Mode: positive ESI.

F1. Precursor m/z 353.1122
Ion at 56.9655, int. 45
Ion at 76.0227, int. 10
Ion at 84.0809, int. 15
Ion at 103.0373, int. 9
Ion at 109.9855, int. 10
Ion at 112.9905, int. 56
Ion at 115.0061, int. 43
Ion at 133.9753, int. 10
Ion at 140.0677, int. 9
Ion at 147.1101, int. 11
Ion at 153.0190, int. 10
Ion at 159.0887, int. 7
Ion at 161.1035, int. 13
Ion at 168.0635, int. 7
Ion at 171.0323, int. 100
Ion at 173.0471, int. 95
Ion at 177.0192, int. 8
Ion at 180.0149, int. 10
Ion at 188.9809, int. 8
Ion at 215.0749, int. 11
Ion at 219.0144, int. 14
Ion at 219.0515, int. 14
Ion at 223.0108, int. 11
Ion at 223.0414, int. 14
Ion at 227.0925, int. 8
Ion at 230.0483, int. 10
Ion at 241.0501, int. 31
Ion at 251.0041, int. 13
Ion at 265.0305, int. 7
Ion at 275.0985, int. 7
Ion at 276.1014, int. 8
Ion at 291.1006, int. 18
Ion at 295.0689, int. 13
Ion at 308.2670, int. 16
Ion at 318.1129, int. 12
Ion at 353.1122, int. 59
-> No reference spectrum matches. No formula scored well. By mass alone: 84.0809 C5H10N+.

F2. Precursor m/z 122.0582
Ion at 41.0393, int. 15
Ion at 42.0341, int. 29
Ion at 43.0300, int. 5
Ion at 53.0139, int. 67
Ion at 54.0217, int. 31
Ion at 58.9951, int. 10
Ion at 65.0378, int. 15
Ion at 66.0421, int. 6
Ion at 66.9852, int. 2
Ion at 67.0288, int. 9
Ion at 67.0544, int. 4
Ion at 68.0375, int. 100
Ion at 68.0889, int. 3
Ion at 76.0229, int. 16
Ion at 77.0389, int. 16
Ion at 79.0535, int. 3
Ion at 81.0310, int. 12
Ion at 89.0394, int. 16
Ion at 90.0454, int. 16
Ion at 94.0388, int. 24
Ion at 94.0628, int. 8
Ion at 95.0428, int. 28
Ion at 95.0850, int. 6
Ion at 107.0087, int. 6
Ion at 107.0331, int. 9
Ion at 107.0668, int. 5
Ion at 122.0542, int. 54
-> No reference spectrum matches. No formula scored well. By mass alone: 67.0288 C3H3N2+, 53.0139 C2HN2+, 42.0341 C2H4N+, 41.0393 C3H5+.

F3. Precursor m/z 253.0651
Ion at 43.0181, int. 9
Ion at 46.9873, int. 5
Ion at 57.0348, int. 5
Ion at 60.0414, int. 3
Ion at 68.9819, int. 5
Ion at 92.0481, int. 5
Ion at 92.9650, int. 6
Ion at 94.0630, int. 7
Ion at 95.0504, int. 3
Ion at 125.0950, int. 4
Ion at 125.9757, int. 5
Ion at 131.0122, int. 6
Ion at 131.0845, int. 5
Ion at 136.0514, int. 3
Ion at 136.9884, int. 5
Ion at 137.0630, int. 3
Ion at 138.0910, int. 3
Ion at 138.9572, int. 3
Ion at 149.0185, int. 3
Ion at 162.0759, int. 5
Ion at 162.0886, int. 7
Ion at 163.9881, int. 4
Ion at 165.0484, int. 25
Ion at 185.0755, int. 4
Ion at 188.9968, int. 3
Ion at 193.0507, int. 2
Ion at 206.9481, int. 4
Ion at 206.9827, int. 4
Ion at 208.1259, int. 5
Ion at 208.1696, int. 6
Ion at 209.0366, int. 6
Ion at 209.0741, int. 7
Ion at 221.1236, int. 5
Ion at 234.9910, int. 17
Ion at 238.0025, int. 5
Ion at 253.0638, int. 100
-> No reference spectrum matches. No formula scored well. Losses from the precursor: CO2 to 209.0741. By mass alone: 43.0181 C2H3O+.

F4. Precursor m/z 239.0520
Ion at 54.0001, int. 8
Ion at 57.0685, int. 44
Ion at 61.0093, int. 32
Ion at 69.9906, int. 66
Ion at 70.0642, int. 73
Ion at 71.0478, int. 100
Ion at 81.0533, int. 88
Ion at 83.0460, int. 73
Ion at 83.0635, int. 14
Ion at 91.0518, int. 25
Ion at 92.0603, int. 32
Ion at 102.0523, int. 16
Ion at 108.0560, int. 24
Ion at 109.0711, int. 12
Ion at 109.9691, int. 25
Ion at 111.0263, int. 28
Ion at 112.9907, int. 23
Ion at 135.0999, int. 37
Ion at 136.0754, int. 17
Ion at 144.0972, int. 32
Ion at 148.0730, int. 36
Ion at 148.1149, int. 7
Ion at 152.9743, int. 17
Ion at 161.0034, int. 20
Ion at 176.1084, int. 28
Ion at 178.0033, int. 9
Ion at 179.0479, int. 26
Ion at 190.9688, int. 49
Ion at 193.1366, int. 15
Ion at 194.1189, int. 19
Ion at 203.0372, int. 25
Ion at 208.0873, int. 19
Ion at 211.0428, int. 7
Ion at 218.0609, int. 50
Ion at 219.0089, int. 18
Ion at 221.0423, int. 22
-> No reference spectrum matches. No formula scored well. Losses from the precursor: H2O to 221.0423. By mass alone: 57.0685 C4H9+.

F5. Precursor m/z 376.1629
Ion at 72.0822, int. 13
Ion at 85.0395, int. 22 "C3H5N2O+"
Ion at 86.0977, int. 24
Ion at 87.0550, int. 5 "C3H7N2O+"
Ion at 88.0381, int. 5
Ion at 129.0636, int. 9
Ion at 132.0806, int. 100 "C9H10N+"
Ion at 133.0611, int. 38 "C4H9N2O3+"
Ion at 133.0842, int. 8
Ion at 153.0207, int. 8
Ion at 157.0598, int. 9 "C6H9N2O3+"
Ion at 159.0918, int. 7 "C10H11N2+"
Ion at 170.0579, int. 10
Ion at 173.0487, int. 11
Ion at 173.0684, int. 10
Ion at 181.0720, int. 4 "C7H9N4O2+ (loss of C10H13NO3)"
Ion at 182.0437, int. 6 "C8H8NO4+ (loss of C9H14N4O)"
Ion at 187.0855, int. 52 "C11H11N2O+ (loss of C6H11N3O4)"
Ion at 188.9799, int. 9
Ion at 196.0253, int. 14
Ion at 198.1001, int. 5
Ion at 199.0819, int. 11 "C7H11N4O3+ (loss of C10H11NO2)"
Ion at 199.9788, int. 5
Ion at 200.1069, int. 8 "C13H14NO+ (loss of C4H8N4O4)"
Ion at 201.1230, int. 6 "C9H17N2O3+ (loss of C8H5N3O2)"
Ion at 201.9947, int. 9
Ion at 216.1113, int. 67 "C12H14N3O+ (loss of C5H8N2O4)"
Ion at 217.0817, int. 21 "C8H13N2O5+ (loss of C9H9N3)"
Ion at 223.0438, int. 8
Ion at 244.1046, int. 41 "C8H14N5O4+ (loss of C9H8O)"
Ion at 247.0473, int. 11
Ion at 248.0363, int. 8
Ion at 266.1642, int. 7
Ion at 281.1146, int. 7
Ion at 310.0479, int. 7
Ion at 333.0909, int. 5
-> C17H22N5O5+; most likely C17H21N5O5 as [M+H]+. No structure assigned.
Chance of each structure for C17H21N5O5 [M+H]+: NCC(=O)NC(Cc1c[nH]c2ccccc12)C(=O)NCC(=O)NCC(=O)O: 38% | NCC(=O)NC(Cc1c[nH]c2ccccc12)C(=O)NC(CC(N)=O)C(=O)O: 9% | NC(=O)CC(NC(=O)CNC(=O)C(N)Cc1c[nH]c2ccccc12)C(=O)O: 5% | something else: 48%

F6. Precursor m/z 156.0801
Ion at 52.9413, int. 3
Ion at 55.0544, int. 6
Ion at 56.0501, int. 3
Ion at 56.9423, int. 3
Ion at 58.0275, int. 6
Ion at 67.9981, int. 5
Ion at 68.0504, int. 7 "C4H6N+ (loss of C7H4)"
Ion at 68.9434, int. 2
Ion at 69.0310, int. 5
Ion at 70.0198, int. 6
Ion at 71.9526, int. 2
Ion at 72.9365, int. 4
Ion at 80.0502, int. 3
Ion at 81.0441, int. 7
Ion at 81.0687, int. 3
Ion at 82.0533, int. 22
Ion at 83.0600, int. 11
Ion at 86.9523, int. 6
Ion at 93.0449, int. 15
Ion at 95.0487, int. 9
Ion at 96.9384, int. 5
Ion at 97.0741, int. 6
Ion at 109.0494, int. 3
Ion at 110.0717, int. 42
Ion at 112.9540, int. 3
Ion at 124.9632, int. 5
Ion at 127.0509, int. 7
Ion at 128.0623, int. 53
Ion at 129.0456, int. 3
Ion at 129.0703, int. 100 "C10H9+ (loss of HCN)"
Ion at 130.0645, int. 17 "C9H8N+ (loss of C2H2)"
Ion at 154.0637, int. 10
Ion at 156.0798, int. 50 "C11H10N+ precursor"
-> C11H10N+; most likely C11H9N as [M+H]+. No structure assigned.

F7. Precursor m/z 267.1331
Ion at 40.9625, int. 6
Ion at 43.0184, int. 3
Ion at 44.0497, int. 3
Ion at 45.0477, int. 3
Ion at 56.0501, int. 22 "C3H6N+"
Ion at 56.9422, int. 3
Ion at 58.0657, int. 13 "C3H8N+"
Ion at 62.9840, int. 6
Ion at 74.0608, int. 100 "C3H8NO+ (loss of C10H11NO3)"
Ion at 80.9623, int. 3
Ion at 84.0888, int. 7
Ion at 97.9689, int. 10
Ion at 110.9531, int. 5
Ion at 110.9861, int. 3
Ion at 120.0814, int. 39 "C8H10N+ (loss of C5H9NO4)"
Ion at 137.0972, int. 5
Ion at 138.9567, int. 3
Ion at 150.1240, int. 4
Ion at 152.0182, int. 7
Ion at 166.0847, int. 17 "C9H12NO2+ (loss of C4H7NO2)"
Ion at 169.0686, int. 4
Ion at 176.1014, int. 4
Ion at 179.9751, int. 8
Ion at 182.0957, int. 4
Ion at 183.1079, int. 4
Ion at 186.0899, int. 3
Ion at 193.0164, int. 6
Ion at 204.0798, int. 3
Ion at 207.0221, int. 3
Ion at 207.0770, int. 4
Ion at 223.0726, int. 3
Ion at 249.0312, int. 5
Ion at 250.0654, int. 5
Ion at 253.0049, int. 3
Ion at 253.0706, int. 9
Ion at 267.1306, int. 9 "C13H19N2O4+ precursor"
-> Tentatively H-Thr-Phe-OH, CC(O)C(N)C(=O)NC(Cc1ccccc1)C(=O)O or a related isomer (C13H18N2O4, [M+H]+). Likely class: Carboxylic acids and derivatives.
Chance of each structure for C13H18N2O4 [M+H]+: H-Thr-Phe-OH, CC(O)C(N)C(=O)NC(Cc1ccccc1)C(=O)O: 43% | something else: 57%

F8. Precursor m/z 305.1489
Ion at 55.0174, int. 6 "C3H3O+"
Ion at 55.0548, int. 13 "C4H7+"
Ion at 60.0444, int. 6 "C2H6NO+"
Ion at 70.0292, int. 6 "C3H4NO+"
Ion at 79.0536, int. 13 "C6H7+"
Ion at 81.0689, int. 6 "C6H9+"
Ion at 82.0638, int. 11 "C5H8N+"
Ion at 86.0307, int. 7
Ion at 87.0982, int. 9
Ion at 95.0850, int. 6 "C7H11+"
Ion at 111.0436, int. 7 "C6H7O2+ (loss of C10H14N2O2)"
Ion at 127.0476, int. 8
Ion at 128.9993, int. 9
Ion at 130.0647, int. 15 "C9H8N+ (loss of C7H13NO4)"
Ion at 132.0820, int. 17
Ion at 144.0790, int. 100
Ion at 144.1234, int. 8
Ion at 156.0790, int. 18
Ion at 158.0845, int. 15
Ion at 160.0023, int. 9
Ion at 162.0190, int. 8
Ion at 166.0706, int. 8
Ion at 168.0777, int. 7
Ion at 171.0918, int. 6 "C11H11N2+ (loss of C5H10O4)"
Ion at 172.0958, int. 8 "C8H14NO3+ (loss of C8H7NO)"
Ion at 173.0551, int. 7 "C6H9N2O4+ (loss of C10H12)"
Ion at 174.0751, int. 35 "C7H12NO4+ (loss of C9H9N)"
Ion at 175.1168, int. 6
Ion at 176.1203, int. 7
Ion at 183.1243, int. 7
Ion at 185.1034, int. 6
Ion at 224.1016, int. 10
Ion at 241.1209, int. 6
Ion at 287.1325, int. 8
Ion at 288.1180, int. 7
Ion at 305.1482, int. 69 "C16H21N2O4+ precursor"
-> C16H21N2O4+; most likely C16H20N2O4 as [M+H]+. No structure assigned.

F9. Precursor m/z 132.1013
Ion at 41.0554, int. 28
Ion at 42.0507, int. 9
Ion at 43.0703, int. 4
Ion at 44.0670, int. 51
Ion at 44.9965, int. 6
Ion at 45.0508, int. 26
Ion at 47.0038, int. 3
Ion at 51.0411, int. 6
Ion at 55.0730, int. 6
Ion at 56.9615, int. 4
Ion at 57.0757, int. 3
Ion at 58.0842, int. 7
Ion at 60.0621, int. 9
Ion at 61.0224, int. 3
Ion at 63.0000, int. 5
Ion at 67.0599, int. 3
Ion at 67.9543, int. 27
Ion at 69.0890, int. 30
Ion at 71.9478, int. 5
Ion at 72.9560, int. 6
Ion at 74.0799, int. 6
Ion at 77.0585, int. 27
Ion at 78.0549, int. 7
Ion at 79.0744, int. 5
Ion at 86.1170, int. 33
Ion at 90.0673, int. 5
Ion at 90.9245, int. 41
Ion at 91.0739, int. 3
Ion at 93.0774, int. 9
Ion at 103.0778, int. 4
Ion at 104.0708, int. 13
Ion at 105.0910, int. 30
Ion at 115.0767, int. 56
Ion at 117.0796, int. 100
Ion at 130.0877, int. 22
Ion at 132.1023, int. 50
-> C6H14NO2+; most likely C6H13NO2 as [M+H]+. No structure assigned.

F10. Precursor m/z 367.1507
Ion at 85.0491, int. 9
Ion at 103.0609, int. 3
Ion at 130.0874, int. 17
Ion at 131.0563, int. 7
Ion at 132.1032, int. 13
Ion at 144.1034, int. 22
Ion at 146.0826, int. 17
Ion at 156.1035, int. 28
Ion at 168.1040, int. 7
Ion at 172.0845, int. 5
Ion at 183.1149, int. 9
Ion at 186.1142, int. 4
Ion at 188.0940, int. 98
Ion at 189.0969, int. 4
Ion at 202.1086, int. 19
Ion at 205.1203, int. 5 "C13H17O2+ (loss of C4H6N2O5)"
Ion at 210.1145, int. 5
Ion at 218.0892, int. 22
Ion at 220.1050, int. 4
Ion at 229.1205, int. 100 "C15H17O2+ (loss of C2H6N2O5)"
Ion at 230.1122, int. 8
Ion at 240.1244, int. 8
Ion at 247.1312, int. 3
Ion at 254.1045, int. 6
Ion at 258.1356, int. 29
Ion at 271.1304, int. 7 "C12H19N2O5+ (loss of C5H4O2)"
Ion at 276.1458, int. 29
Ion at 283.1303, int. 3
Ion at 296.1151, int. 6
Ion at 303.1564, int. 13
Ion at 313.1407, int. 5 "C14H21N2O6+ (loss of C3H2O)"
Ion at 314.1257, int. 8
Ion at 331.1509, int. 16
Ion at 332.1352, int. 61
Ion at 333.1369, int. 4
Ion at 349.1610, int. 19
-> Likely 1-beta-D-Glucopyranosyl-L-tryptophan, NC(Cc1cn(C2OC(CO)C(O)C(O)C2O)c2ccccc12)C(=O)O or a close isomer (C17H22N2O7, [M+H]+). This scan alone may not settle the call.
Chance of each structure for C17H22N2O7 [M+H]+: Tryptophan 2-C-mannoside, NC(Cc1c(C2OC(CO)C(O)C(O)C2O)[nH]c2ccccc12)C(=O)O: 30% | 1-beta-D-Glucopyranosyl-L-tryptophan, NC(Cc1cn(C2OC(CO)C(O)C(O)C2O)c2ccccc12)C(=O)O: 20% | O=C(O)C1Cc2c([nH]c3ccccc23)C(C(O)C(O)C(O)C(O)CO)N1: 3% | something else: 47%

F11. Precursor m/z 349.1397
Ion at 45.0349, int. 6
Ion at 57.0346, int. 5 "C3H5O+"
Ion at 85.0290, int. 15 "C4H5O2+"
Ion at 103.0392, int. 6 "C4H7O3+"
Ion at 127.0400, int. 5
Ion at 130.0652, int. 24 "C9H8N+"
Ion at 131.0336, int. 7 "C5H7O4+"
Ion at 132.0808, int. 12 "C9H10N+"
Ion at 144.0810, int. 36 "C10H10N+"
Ion at 146.0601, int. 32 "C9H8NO+"
Ion at 156.0807, int. 42 "C11H10N+ (loss of C6H11NO6)"
Ion at 168.0805, int. 16 "C12H10N+ (loss of C5H11NO6)"
Ion at 170.0597, int. 11 "C11H8NO+ (loss of C6H13NO5)"
Ion at 172.0594, int. 10 "C7H10NO4+ (loss of C10H11NO2)"
Ion at 183.0913, int. 8 "C12H11N2+ (loss of C5H10O6)"
Ion at 184.0760, int. 6 "C12H10NO+ (loss of C5H11NO5)"
Ion at 186.0909, int. 6 "C12H12NO+ (loss of C5H9NO5)"
Ion at 188.0703, int. 100 "C11H10NO2+ (loss of C6H11NO4)"
Ion at 198.0912, int. 7 "C13H12NO+ (loss of C4H9NO5)"
Ion at 202.0846, int. 21 "C12H12NO2+ (loss of C5H9NO4)"
Ion at 210.0908, int. 7 "C14H12NO+ (loss of C3H9NO5)"
Ion at 212.0703, int. 6 "C13H10NO2+ (loss of C4H11NO4)"
Ion at 218.0651, int. 14 "C8H12NO6+ (loss of C9H9N)"
Ion at 229.0970, int. 58 "C13H13N2O2+ (loss of C4H8O4)"
Ion at 230.0821, int. 16 "C13H12NO3+ (loss of C4H9NO3)"
Ion at 240.1012, int. 9 "C15H14NO2+ (loss of C2H7NO4)"
Ion at 254.0808, int. 5 "C15H12NO3+ (loss of C2H9NO3)"
Ion at 258.1113, int. 22 "C15H16NO3+ (loss of C2H5NO3)"
Ion at 271.1081, int. 6 "C15H15N2O3+ (loss of C2H6O3)"
Ion at 276.1223, int. 22 "C15H18NO4+ (loss of C2H3NO2)"
Ion at 296.0903, int. 6 "C17H14NO4+ (loss of 2 H2O + NH3)"
Ion at 303.1319, int. 9 "C16H19N2O4+ (loss of CH2O2)"
Ion at 314.1016, int. 6 "C17H16NO5+ (loss of H2O + NH3)"
Ion at 331.1297, int. 6 "C17H19N2O5+ (loss of H2O)"
Ion at 332.1123, int. 50 "C17H18NO6+ (loss of NH3)"
Ion at 349.1383, int. 5 "C17H21N2O6+ precursor"
-> C17H21N2O6+; most likely C17H20N2O6 as [M+H]+. No structure assigned.

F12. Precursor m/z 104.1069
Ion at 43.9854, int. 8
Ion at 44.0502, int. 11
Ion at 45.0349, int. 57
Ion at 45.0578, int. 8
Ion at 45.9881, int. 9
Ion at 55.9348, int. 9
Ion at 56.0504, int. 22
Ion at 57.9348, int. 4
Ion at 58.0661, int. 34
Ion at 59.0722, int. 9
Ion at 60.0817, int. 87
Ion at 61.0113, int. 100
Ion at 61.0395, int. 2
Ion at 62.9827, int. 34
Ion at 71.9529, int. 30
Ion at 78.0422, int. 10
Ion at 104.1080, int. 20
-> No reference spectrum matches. No formula scored well. Losses from the precursor: C2H6O to 58.0661. By mass alone: 60.0817 C3H10N+, 58.0661 C3H8N+, 44.0502 C2H6N+.

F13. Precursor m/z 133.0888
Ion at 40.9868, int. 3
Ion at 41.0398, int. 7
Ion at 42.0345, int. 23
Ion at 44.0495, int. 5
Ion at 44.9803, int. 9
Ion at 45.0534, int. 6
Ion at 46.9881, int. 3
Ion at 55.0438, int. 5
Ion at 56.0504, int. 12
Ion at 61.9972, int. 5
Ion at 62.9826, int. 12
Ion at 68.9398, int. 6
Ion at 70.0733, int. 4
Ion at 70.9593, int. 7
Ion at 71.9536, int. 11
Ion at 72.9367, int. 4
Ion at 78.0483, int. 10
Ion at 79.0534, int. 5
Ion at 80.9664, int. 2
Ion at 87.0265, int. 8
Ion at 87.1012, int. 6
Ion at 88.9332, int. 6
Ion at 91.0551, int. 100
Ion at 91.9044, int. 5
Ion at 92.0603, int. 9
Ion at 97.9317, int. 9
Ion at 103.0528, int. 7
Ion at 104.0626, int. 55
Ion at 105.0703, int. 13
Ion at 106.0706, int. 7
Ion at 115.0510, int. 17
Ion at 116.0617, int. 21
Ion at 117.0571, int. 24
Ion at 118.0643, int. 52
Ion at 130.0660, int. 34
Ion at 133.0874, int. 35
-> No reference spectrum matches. No formula scored well. Losses from the precursor: NH3 to 116.0617. By mass alone: 105.0703 C8H9+, 91.0551 C7H7+, 56.0504 C3H6N+, 41.0398 C3H5+. Possible markers: 91.0551 (benzyl or tropylium).

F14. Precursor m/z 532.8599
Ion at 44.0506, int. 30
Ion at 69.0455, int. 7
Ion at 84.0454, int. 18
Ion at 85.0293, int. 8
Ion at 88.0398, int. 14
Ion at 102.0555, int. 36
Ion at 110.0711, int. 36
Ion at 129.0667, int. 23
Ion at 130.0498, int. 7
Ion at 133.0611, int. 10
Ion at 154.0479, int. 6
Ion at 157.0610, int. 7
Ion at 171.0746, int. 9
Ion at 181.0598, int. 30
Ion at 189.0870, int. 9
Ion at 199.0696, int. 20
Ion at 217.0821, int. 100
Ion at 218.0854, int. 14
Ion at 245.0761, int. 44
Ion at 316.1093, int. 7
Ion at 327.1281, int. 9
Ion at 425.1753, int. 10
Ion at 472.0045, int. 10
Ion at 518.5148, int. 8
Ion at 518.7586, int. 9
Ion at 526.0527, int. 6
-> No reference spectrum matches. No formula scored well. By mass alone: 130.0498 C5H8NO3+, 102.0555 C4H8NO2+, 88.0398 C3H6NO2+, 85.0293 C4H5O2+, 84.0454 C4H6NO+, 69.0455 C3H5N2+, 44.0506 C2H6N+. Possible markers: 84.0454 (glutamate or glutamine fragment).

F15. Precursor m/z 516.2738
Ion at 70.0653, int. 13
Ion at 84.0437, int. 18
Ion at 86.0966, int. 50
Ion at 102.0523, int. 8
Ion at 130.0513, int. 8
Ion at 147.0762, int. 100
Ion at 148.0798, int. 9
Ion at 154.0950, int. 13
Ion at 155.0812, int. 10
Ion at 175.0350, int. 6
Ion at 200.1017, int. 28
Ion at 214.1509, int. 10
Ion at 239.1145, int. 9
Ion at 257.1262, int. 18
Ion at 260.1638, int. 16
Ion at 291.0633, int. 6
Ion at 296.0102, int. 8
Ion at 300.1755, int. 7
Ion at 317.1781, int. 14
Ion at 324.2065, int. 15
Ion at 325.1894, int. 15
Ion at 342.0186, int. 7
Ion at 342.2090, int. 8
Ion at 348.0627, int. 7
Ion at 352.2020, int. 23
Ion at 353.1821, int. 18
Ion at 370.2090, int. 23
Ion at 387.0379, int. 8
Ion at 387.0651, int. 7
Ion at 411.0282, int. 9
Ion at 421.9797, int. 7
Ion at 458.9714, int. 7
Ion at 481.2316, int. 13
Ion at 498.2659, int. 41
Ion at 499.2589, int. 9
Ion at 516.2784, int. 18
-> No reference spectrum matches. Tentative formulas, best first: C24H42N3O7S+, score 0.26. Losses from the precursor: H2O to 498.2659. By mass alone: 86.0966 C5H12N+, 70.0653 C4H8N+. Possible markers: 86.0966 (leucine or isoleucine immonium).

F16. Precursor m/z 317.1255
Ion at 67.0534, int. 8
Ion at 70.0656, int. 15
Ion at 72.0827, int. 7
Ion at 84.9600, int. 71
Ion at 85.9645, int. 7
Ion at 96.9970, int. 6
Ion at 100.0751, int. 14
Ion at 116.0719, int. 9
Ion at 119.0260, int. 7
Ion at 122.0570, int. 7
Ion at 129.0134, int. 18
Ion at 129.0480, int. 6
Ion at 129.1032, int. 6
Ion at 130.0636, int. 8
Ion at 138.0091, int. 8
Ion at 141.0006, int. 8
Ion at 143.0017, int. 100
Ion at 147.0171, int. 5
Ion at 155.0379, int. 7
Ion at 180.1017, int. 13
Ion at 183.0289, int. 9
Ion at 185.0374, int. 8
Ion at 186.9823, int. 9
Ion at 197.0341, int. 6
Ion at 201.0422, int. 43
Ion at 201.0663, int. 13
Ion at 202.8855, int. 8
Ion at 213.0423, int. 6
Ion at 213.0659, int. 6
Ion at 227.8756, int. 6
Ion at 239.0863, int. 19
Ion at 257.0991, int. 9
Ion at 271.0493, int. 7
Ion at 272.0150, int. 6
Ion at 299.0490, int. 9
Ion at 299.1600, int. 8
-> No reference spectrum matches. No formula scored well. By mass alone: 129.1032 C6H13N2O+, 70.0656 C4H8N+.

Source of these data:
Organism or sample type: Homo sapiens
Instrument: 6545 Q-TOF LC/MS
Title: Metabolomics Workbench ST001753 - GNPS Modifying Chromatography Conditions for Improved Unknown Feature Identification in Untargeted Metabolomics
